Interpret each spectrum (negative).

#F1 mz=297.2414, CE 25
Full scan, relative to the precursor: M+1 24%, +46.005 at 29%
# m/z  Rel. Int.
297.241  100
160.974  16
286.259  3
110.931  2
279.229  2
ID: Best ion formula, uncertain: C18H33O3-. Elutes at 1261 s.

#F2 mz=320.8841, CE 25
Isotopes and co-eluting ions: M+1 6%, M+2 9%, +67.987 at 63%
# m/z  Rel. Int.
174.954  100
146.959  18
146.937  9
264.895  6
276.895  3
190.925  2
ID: Likely inorganic or metal-containing ion. Estimated probability 0.80. Elutes at 1265 s.

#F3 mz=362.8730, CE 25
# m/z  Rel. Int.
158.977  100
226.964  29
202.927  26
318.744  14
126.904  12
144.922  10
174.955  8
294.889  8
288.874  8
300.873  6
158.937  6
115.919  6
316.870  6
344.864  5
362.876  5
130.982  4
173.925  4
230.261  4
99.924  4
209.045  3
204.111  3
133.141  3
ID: Likely inorganic or metal-containing ion. Estimated probability 0.80. The spectrum may be mixed. Elutes at 1265 s.

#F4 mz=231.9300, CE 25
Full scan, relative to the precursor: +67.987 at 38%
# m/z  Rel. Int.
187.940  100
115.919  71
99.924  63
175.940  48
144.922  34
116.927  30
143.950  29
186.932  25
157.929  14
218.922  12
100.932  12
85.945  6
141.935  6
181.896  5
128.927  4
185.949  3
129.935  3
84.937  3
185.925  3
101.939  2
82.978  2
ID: Likely inorganic or metal-containing ion. Estimated probability 0.80. Elutes at 1266 s.

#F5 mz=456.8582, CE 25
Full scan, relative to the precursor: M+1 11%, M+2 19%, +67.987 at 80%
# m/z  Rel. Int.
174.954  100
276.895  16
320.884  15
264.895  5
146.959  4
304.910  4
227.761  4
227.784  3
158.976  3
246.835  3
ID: Likely inorganic or metal-containing ion. Estimated probability 0.80. Elutes at 1269 s.

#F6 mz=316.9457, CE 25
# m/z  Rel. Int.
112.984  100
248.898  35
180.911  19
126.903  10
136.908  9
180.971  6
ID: Likely inorganic or metal-containing ion. Estimated probability 0.80. The spectrum may be mixed. Elutes at 1270 s.

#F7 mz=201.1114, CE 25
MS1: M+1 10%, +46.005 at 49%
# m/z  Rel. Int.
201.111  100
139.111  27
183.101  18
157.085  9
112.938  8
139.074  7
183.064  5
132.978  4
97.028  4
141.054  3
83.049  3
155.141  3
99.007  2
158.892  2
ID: Best ion formula, uncertain: C10H17O4-. Estimated probability 0.69. Elutes at 1274 s.
Peak assignments: m/z 83.049 C5H7O-; m/z 99.007 C4H3O3-; m/z 139.074 C8H11O2-; m/z 139.111 C9H15O-; m/z 141.054 C7H9O3-; m/z 157.085 C8H13O3-; m/z 183.101 C10H15O3-; m/z 201.111 C10H17O4- (precursor)

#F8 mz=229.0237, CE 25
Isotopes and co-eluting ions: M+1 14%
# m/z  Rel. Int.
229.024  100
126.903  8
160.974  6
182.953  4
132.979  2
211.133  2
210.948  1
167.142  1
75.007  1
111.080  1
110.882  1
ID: Likely inorganic or metal-containing ion. Estimated probability 0.80. Elutes at 1274 s.

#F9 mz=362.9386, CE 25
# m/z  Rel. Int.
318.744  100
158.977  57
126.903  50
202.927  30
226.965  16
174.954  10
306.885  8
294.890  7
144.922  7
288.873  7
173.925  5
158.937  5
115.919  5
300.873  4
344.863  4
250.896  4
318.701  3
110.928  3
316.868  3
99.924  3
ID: Likely inorganic or metal-containing ion. Estimated probability 0.80. The spectrum may be mixed. Elutes at 1275 s.

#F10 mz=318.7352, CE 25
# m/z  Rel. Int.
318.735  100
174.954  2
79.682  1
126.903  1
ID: Likely inorganic or metal-containing ion. This scan alone may not settle the call. Estimated probability 0.78. Elutes at 1276 s.

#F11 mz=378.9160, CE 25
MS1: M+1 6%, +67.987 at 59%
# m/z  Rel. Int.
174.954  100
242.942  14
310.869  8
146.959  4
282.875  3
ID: Likely inorganic or metal-containing ion. Estimated probability 0.80. Elutes at 1276 s.

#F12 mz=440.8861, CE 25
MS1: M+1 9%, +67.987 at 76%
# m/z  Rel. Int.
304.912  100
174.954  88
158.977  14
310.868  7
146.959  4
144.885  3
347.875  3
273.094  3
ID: Likely inorganic or metal-containing ion. This scan alone may not settle the call. Estimated probability 0.78. Elutes at 1279 s.

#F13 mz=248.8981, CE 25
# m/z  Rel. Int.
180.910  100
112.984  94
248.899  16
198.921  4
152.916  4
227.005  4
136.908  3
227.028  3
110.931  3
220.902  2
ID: Likely inorganic or metal-containing ion. Estimated probability 0.80. The spectrum may be mixed. Elutes at 1279 s.

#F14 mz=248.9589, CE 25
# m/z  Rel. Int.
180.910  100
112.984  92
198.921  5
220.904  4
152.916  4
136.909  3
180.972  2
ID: Likely inorganic or metal-containing ion. Estimated probability 0.80. The spectrum may be mixed. Elutes at 1280 s.

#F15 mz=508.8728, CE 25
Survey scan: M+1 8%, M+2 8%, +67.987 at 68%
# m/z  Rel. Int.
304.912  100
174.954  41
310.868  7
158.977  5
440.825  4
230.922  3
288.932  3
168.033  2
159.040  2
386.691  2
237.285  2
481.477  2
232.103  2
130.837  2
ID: Likely inorganic or metal-containing ion. Estimated probability 0.80. Elutes at 1282 s.

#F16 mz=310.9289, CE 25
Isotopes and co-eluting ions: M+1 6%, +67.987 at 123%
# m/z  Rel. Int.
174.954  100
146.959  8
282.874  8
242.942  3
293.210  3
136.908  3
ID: Likely inorganic or metal-containing ion. Estimated probability 0.80. Elutes at 1283 s.

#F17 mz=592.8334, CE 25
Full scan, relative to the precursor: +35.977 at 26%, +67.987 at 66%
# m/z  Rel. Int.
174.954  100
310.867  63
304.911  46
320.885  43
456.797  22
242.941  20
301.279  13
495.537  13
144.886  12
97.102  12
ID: Likely inorganic or metal-containing ion. Estimated probability 0.80. Elutes at 1283 s.

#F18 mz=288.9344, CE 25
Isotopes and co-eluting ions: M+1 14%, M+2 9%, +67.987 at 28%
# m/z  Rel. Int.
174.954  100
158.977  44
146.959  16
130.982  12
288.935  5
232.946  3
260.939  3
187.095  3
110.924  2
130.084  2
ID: Likely inorganic or metal-containing ion. Estimated probability 0.80. Elutes at 1284 s.

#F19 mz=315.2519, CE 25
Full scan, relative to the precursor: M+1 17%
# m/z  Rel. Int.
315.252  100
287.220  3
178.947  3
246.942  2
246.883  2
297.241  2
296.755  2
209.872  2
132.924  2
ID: Best ion formula, uncertain: C18H35O4-. This scan alone may not settle the call. Elutes at 1284 s.

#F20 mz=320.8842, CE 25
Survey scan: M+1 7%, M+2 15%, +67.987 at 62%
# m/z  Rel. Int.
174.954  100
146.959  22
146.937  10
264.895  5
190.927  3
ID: Likely inorganic or metal-containing ion. Estimated probability 0.80. Elutes at 1286 s.

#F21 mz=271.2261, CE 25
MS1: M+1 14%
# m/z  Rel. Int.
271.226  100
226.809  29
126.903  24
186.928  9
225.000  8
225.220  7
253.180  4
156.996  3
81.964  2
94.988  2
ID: Best ion formula, uncertain: C16H31O3-. Elutes at 1286 s.

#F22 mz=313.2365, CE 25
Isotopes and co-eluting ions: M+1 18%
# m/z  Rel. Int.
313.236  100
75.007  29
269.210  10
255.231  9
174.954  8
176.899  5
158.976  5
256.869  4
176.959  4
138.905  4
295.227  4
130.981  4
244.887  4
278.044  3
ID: Best ion formula, uncertain: C18H33O4-. Elutes at 1286 s.

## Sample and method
Organism: Mus musculus
Mass spectrometer: Thermo Q Exactive Plus Orbitrap
This injection: treatment: high-fat diet; material: liver; method: negative mode, reversed phase C18; genotype: LBP overexpression knock-in (LBP KI/KI); time: 16 weeks; chromatography: Reversed phase; ACQUITY UPLC CSH C18 (100 x 2.1mm,1.7um)
Project: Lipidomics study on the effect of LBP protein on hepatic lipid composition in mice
